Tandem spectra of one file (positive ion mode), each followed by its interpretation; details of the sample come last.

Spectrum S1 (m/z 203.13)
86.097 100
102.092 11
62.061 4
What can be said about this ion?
Small ions: 86.097 C5H12N+. Often a marker: 86.097 (leucine or isoleucine immonium); isomers are possible. Formula: undetermined. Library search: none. tR 6.8 min.

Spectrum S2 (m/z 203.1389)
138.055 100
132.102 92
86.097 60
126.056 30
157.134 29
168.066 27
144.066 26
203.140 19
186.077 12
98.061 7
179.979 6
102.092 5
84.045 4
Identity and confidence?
Small ions: 144.066 C6H10NO3+, 132.102 C6H14NO2+, 102.092 C5H12NO+, 98.061 C5H8NO+, 86.097 C5H12N+. Often a marker: 86.097 (leucine or isoleucine immonium); isomers are possible. Formula: undetermined. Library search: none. tR 7.5 min.

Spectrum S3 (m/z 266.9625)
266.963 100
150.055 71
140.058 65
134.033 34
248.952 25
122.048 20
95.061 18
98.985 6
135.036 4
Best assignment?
Formula: undetermined. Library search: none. tR 7.8 min.

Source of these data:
Organism: Avena barbata
Acquired on: Q Exactive
Preparation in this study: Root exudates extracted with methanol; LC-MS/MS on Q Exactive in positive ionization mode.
This injection: extract: methanol; material: root exudate; method: positive mode, MS/MS, Q Exactive; setting: hydroponic culture; time: 6 weeks
Title: Avena barbata exudates at different growth stages
MassIVE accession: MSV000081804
